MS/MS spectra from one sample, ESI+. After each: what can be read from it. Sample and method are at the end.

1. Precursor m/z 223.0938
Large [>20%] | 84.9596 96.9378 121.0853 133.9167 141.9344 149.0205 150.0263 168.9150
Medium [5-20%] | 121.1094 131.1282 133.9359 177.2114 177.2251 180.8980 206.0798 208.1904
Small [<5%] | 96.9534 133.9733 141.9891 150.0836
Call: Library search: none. No confident formula. Small ions: 131.1282 C5H15N4+, 121.0853 C5H13O3+. Retention time: 11.5 min.

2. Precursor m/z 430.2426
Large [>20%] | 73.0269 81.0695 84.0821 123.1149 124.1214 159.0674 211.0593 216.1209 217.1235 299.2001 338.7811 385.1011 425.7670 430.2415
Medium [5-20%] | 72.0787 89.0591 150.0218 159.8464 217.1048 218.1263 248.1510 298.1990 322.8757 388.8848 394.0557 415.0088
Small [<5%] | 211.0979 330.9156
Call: The ion is C21H36NO8+. This scan alone may not settle the call. Retention time: 11.4 min.

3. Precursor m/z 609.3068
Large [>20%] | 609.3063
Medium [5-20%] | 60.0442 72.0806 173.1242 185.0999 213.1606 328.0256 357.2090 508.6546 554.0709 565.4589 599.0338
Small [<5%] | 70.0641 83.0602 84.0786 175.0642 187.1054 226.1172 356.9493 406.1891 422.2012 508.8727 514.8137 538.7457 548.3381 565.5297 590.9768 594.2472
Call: Tentative composition C36H41N4O5+. Retention time: 11.6 min.

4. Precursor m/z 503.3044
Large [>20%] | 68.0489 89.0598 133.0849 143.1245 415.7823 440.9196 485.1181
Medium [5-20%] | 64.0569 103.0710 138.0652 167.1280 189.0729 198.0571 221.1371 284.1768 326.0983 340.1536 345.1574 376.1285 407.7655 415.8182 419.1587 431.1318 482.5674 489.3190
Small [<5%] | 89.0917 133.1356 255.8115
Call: Likely undecaethylene glycol, OCCOCCOCCOCCOCCOCCOCCOCCOCCOCCOCCO (C22H46O12, [M+H]+). Much of the strong signal is not assigned to this ion. Retention time: 11.4 min.

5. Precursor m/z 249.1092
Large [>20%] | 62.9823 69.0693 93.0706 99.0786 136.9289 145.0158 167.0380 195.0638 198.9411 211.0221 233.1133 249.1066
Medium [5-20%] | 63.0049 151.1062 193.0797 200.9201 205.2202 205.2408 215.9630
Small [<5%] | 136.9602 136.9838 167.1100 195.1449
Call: Tentative composition C12H18NaO4+. This scan alone may not settle the call. Much of the strong signal is not assigned to this ion. Retention time: 11.7 min.

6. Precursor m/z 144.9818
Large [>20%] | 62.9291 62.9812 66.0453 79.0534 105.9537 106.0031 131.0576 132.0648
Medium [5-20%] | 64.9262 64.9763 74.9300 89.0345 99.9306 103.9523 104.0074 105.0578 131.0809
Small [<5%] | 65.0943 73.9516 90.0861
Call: Likely inorganic or metal-containing ion. Retention time: 11.5 min.

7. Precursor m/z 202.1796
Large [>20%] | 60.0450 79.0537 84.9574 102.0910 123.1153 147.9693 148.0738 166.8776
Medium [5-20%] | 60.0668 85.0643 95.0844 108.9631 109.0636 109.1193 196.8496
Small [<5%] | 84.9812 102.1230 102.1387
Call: Tentatively 4-Hydroxy-1-(2-hydroxyethyl)-2,2,6,6-tetramethylpiperidine, CC1(C)CC(O)CC(C)(C)N1CCO (C11H23NO2, [M+H]+). Retention time: 11.4 min.
Structure candidates for C11H23NO2 [M+H]+, most likely first: 4-Hydroxy-1-(2-hydroxyethyl)-2,2,6,6-tetramethylpiperidine, CC1(C)CC(O)CC(C)(C)N1CCO 51% | something else 49%
Fragment ions: 60.0450: C2H6NO+ | 79.0537: C6H7+ | 85.0643: C5H9O+ | 95.0844: C7H11+ | 102.0910: C5H12NO+

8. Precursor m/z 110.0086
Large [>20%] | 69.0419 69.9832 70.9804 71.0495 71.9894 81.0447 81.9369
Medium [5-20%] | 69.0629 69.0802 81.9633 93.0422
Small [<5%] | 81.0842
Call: Likely inorganic or metal-containing ion. This scan alone may not settle the call. Retention time: 11.7 min.

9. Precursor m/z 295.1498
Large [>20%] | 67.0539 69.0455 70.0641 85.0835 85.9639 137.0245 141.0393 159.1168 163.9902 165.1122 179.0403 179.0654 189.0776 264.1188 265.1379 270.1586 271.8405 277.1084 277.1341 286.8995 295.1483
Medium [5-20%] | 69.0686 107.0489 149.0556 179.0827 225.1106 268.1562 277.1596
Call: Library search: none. No confident formula. Small ions: 159.1168 C12H15+, 70.0641 C4H8N+, 69.0455 C3H5N2+, 67.0539 C5H7+. Retention time: 11.5 min.

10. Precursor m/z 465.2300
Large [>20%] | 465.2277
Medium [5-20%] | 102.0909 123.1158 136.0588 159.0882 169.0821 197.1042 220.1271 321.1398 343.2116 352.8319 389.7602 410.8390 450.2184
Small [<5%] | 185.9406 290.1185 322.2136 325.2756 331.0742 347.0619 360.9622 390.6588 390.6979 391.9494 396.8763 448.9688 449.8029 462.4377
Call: Tentative composition C19H38NaO11+. This ion alone may not settle the call. Retention time: 11.7 min.

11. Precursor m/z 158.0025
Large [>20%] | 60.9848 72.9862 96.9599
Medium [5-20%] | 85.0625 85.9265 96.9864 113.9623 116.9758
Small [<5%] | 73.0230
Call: Likely inorganic or metal-containing ion. Retention time: 11.6 min.

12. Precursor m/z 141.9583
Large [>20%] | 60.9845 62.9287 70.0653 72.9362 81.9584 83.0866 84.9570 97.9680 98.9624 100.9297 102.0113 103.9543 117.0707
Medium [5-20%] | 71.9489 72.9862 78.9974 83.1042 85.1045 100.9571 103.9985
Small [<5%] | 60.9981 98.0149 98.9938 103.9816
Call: Likely inorganic or metal-containing ion. Retention time: 11.6 min.

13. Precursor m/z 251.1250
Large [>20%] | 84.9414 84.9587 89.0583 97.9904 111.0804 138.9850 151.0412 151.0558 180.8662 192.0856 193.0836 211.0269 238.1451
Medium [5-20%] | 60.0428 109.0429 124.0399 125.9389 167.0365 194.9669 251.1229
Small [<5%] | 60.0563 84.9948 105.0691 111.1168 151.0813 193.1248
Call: Tentative composition C12H20NaO4+. This scan alone may not settle the call. Much of the strong signal is not assigned to this ion. Retention time: 11.7 min.

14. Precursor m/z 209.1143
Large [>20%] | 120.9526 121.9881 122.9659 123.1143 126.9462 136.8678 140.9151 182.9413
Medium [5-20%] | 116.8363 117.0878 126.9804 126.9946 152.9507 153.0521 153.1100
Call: Tentative composition C10H18NaO3+. This scan alone may not settle the call. Much of the strong signal is not assigned to this ion. Retention time: 11.5 min.

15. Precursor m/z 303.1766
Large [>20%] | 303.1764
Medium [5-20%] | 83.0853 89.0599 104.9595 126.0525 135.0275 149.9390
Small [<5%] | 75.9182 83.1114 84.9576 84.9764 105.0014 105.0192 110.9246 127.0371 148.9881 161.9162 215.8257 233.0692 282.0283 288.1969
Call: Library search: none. No confident formula. Small ions: 89.0599 C4H9O2+, 83.0853 C6H11+. Retention time: 11.6 min.

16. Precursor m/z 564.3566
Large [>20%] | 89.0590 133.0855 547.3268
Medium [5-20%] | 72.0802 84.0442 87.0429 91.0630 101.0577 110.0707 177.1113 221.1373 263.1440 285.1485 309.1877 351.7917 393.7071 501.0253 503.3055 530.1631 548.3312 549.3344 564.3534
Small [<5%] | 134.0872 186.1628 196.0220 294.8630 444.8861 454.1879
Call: Likely dodecaethylene glycol, OCCOCCOCCOCCOCCOCCOCCOCCOCCOCCOCCOCCO (C24H50O13, [M+NH4]+). Retention time: 11.7 min.
Structure candidates for C24H50O13 [M+NH4]+, most likely first: dodecaethylene glycol, OCCOCCOCCOCCOCCOCCOCCOCCOCCOCCOCCOCCO 89% | something else 11%
Fragment ions: 89.0590: C4H9O2+ (*CCOCCO) | 133.0855: C6H13O3+ (*CCOCCOCCO) | 177.1113: C8H17O4+ (*CCOCCOCCOCCO) | 221.1373: C10H21O5+ (*CCOCCOCCOCCOCCO) | 263.1440: C19H19O+ | 285.1485: C18H21O3+ | 503.3055: C22H47O12+ (*OCCOCCOCCOCCOCCOCCOCCOCCOCCOCCOCCO) | 564.3534: C24H54NO13+ (precursor)

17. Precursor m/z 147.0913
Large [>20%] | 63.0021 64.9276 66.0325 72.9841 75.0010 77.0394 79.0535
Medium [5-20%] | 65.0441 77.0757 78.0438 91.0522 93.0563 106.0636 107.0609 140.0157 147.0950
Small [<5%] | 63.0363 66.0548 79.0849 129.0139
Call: Likely formula C9H10N2 ([M+H]+, ion C9H11N2+). Retention time: 11.7 min.

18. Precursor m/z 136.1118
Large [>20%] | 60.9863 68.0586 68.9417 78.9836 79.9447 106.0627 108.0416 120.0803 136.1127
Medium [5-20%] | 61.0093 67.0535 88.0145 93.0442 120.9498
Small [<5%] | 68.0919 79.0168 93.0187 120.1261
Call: Tentative composition C9H14N+. Much of the strong signal is not assigned to this ion. Retention time: 11.5 min.

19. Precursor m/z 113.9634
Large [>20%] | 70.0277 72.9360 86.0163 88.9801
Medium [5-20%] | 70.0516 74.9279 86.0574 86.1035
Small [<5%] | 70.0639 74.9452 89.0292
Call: Likely inorganic or metal-containing ion. This scan alone may not settle the call. Retention time: 11.6 min.

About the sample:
Species: Homo sapiens
Acquired on: 6540 Q-TOF LC/MS
Sample metadata: treatment: IL-12/IL-18 cytokines; time: 16 h; material: MAIT cells (CD161+ TCR Va7.2+), intracellular extract
Dataset: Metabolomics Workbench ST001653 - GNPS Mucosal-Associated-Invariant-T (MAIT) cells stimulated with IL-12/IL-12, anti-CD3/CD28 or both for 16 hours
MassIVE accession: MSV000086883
